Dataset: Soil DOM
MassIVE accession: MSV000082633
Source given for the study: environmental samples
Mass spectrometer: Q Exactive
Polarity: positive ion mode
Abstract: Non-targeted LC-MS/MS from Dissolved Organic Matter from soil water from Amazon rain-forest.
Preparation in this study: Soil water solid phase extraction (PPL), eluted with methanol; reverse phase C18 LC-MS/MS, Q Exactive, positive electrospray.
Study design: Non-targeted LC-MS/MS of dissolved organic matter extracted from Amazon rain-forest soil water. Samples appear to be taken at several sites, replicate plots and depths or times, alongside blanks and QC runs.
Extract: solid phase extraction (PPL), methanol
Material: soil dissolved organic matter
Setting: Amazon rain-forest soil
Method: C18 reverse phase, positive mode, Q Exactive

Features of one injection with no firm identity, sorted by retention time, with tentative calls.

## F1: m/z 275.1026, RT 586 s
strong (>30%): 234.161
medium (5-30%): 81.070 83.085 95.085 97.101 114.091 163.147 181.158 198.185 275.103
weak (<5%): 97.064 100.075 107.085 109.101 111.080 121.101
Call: Composition C17H16NaO2+; not identified further. This ion alone may not settle the call. Some main peaks are unassigned, so the spectrum may be mixed.

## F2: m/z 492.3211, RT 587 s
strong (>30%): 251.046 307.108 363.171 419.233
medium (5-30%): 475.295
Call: [M+NH4]+ of C28H43O4P; best candidate, uncertain: bis(2,4-ditert-butylphenyl) hydrogen phosphate, CC(C)(C)c1ccc(OP(=O)(O)Oc2ccc(C(C)(C)C)cc2C(C)(C)C)c(C(C)(C)C)c1. Likely class: Organic phosphoric acids and derivatives.
Fragment ions: m/z 251.046 C12H12O4P+ | m/z 307.108 C16H20O4P+ | m/z 363.171 C20H28O4P+ | m/z 419.233 C24H36O4P+ loss of C4H11N | m/z 475.295 C28H44O4P+ loss of NH3
Candidates for C28H43O4P [M+NH4]+, with the chance of each: 0.64 bis(2,4-ditert-butylphenyl) hydrogen phosphate, CC(C)(C)c1ccc(OP(=O)(O)Oc2ccc(C(C)(C)C)cc2C(C)(C)C)c(C(C)(C)C)c1 | 0.04 bis(2,6-ditert-butylphenyl) hydrogen phosphate, CC(C)(C)c1cccc(C(C)(C)C)c1OP(=O)(O)Oc1c(C(C)(C)C)cccc1C(C)(C)C | 0.03 bis(3,5-ditert-butylphenyl) hydrogen phosphate, CC(C)(C)c1cc(OP(=O)(O)Oc2cc(C(C)(C)C)cc(C(C)(C)C)c2)cc(C(C)(C)C)c1 | 0.29 not listed

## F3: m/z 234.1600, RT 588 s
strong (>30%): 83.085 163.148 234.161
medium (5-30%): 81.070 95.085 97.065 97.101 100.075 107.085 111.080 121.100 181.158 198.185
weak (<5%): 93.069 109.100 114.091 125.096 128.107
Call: Best ion formula, uncertain: C12H25ClNO+. This scan alone may not settle the call.
Fragment ions: m/z 81.070 C6H9+ | m/z 83.085 C6H11+ | m/z 93.069 C7H9+ | m/z 95.085 C7H11+ | m/z 97.065 C6H9O+ | m/z 97.101 C7H13+ | m/z 100.075 C5H10NO+ | m/z 107.085 C8H11+ | m/z 109.100 C8H13+ | m/z 111.080 C7H11O+ | m/z 114.091 C6H12NO+ | m/z 121.100 C9H13+ | m/z 125.096 C8H13O+ | m/z 128.107 C7H14NO+ | m/z 198.185 C12H24NO+ loss of HCl | m/z 234.161 C12H25ClNO+ precursor

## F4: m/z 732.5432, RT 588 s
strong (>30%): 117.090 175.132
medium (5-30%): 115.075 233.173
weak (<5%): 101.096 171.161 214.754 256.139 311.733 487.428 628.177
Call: [M+NH4]+ of C36H74O13, probably PPG (12), CC(O)COC(C)COC(C)COC(C)COC(C)COC(C)COC(C)COC(C)COC(C)COC(C)COC(C)COC(C)CO. Likely class: Organooxygen compounds.
Fragment ions: m/z 115.075 C6H11O2+ | m/z 117.090 C6H13O2+ | m/z 175.132 C9H19O3+
Candidates for C36H74O13 [M+NH4]+, with the chance of each: 0.88 PPG (12), CC(O)COC(C)COC(C)COC(C)COC(C)COC(C)COC(C)COC(C)COC(C)COC(C)COC(C)COC(C)CO | 0.12 not listed

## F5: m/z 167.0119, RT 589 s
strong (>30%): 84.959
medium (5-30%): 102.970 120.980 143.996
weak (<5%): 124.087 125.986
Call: Likely inorganic or metal-containing ion.

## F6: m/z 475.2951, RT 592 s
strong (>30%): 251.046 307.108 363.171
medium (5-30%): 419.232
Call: [M+H]+ of C28H43O4P; best candidate, uncertain: bis(2,4-ditert-butylphenyl) hydrogen phosphate, CC(C)(C)c1ccc(OP(=O)(O)Oc2ccc(C(C)(C)C)cc2C(C)(C)C)c(C(C)(C)C)c1. Likely class: Organic phosphoric acids and derivatives.
Fragment ions: m/z 251.046 C12H12O4P+ | m/z 307.108 C16H20O4P+ | m/z 363.171 C20H28O4P+ | m/z 419.232 C24H36O4P+ loss of C4H8
Candidates for C28H43O4P [M+H]+, with the chance of each: 0.59 bis(2,4-ditert-butylphenyl) hydrogen phosphate, CC(C)(C)c1ccc(OP(=O)(O)Oc2ccc(C(C)(C)C)cc2C(C)(C)C)c(C(C)(C)C)c1 | 0.41 not listed

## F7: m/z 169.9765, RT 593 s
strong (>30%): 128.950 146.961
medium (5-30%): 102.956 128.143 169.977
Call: Likely inorganic or metal-containing ion.

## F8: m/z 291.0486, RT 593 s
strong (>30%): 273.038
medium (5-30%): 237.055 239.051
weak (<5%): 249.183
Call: Best ion formula, uncertain: C14H11O7+.
Fragment ions: m/z 273.038 C14H9O6+ loss of H2O

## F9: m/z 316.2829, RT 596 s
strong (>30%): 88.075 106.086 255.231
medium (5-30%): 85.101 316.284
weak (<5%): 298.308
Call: Likely N,N-bis(2-hydroxyethyl)tetradecanamide, CCCCCCCCCCCCCC(=O)N(CCO)CCO or a close isomer (C18H37NO3, [M+H]+). Likely class: Fatty Acyls.
Fragment ions: m/z 85.101 C6H13+ | m/z 88.075 C4H10NO+ | m/z 106.086 C4H12NO2+ | m/z 255.231 C16H31O2+ loss of C2H7NO | m/z 316.284 C18H38NO3+ precursor
Candidates for C18H37NO3 [M+H]+, with the chance of each: 0.73 N,N-bis(2-hydroxyethyl)tetradecanamide, CCCCCCCCCCCCCC(=O)N(CCO)CCO | 0.27 not listed

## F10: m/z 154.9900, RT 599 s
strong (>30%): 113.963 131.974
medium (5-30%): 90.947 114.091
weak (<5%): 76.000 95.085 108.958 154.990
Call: Likely inorganic or metal-containing ion.

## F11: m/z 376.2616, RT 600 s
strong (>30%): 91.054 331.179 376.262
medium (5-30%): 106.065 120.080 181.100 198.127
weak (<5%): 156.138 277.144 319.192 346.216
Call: Best ion formula, uncertain: C26H34NO+.
Fragment ions: m/z 91.054 C7H7+ | m/z 106.065 C7H8N+ | m/z 120.080 C8H10N+ | m/z 181.100 C14H13+ | m/z 198.127 C14H16N+ | m/z 376.262 C26H34NO+ precursor

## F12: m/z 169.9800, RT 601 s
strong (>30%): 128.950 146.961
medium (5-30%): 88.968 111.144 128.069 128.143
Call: Likely inorganic or metal-containing ion.

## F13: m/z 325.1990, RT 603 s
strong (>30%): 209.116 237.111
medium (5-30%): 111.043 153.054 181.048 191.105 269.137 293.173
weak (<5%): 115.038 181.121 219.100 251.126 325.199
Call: Likely formula C18H28O5 ([M+H]+, ion C18H29O5+).
Fragment ions: m/z 111.043 C6H7O2+ | m/z 153.054 C8H9O3+ | m/z 181.048 C9H9O4+ | m/z 191.105 C12H15O2+ | m/z 209.116 C12H17O3+ | m/z 237.111 C13H17O4+ loss of C5H12O | m/z 269.137 C14H21O5+ loss of C4H8 | m/z 293.173 C17H25O4+ loss of CH4O | m/z 325.199 C18H29O5+ precursor

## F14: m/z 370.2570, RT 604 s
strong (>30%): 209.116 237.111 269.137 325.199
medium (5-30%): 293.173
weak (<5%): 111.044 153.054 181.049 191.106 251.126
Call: Best ion formula, uncertain: C20H36NO5+.
Fragment ions: m/z 153.054 C8H9O3+ | m/z 181.049 C9H9O4+ | m/z 209.116 C12H17O3+ | m/z 269.137 C14H21O5+ | m/z 293.173 C17H25O4+ loss of C3H11NO | m/z 325.199 C18H29O5+ loss of C2H7N

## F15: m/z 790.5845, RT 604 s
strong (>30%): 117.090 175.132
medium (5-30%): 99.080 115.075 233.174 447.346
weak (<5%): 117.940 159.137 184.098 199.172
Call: [M+NH4]+ of C39H80O14, probably CC(O)COC(C)COC(C)COC(C)COC(C)COC(C)COC(C)COC(C)COC(C)COC(C)COC(C)COC(C)COC(C)CO. Likely class: Organooxygen compounds.
Fragment ions: m/z 99.080 C6H11O+ | m/z 115.075 C6H11O2+ | m/z 117.090 C6H13O2+ | m/z 159.137 C9H19O2+ | m/z 175.132 C9H19O3+ | m/z 233.174 C12H25O4+
Candidates for C39H80O14 [M+NH4]+, with the chance of each: 0.75 CC(O)COC(C)COC(C)COC(C)COC(C)COC(C)COC(C)COC(C)COC(C)COC(C)COC(C)COC(C)COC(C)CO | 0.25 not listed
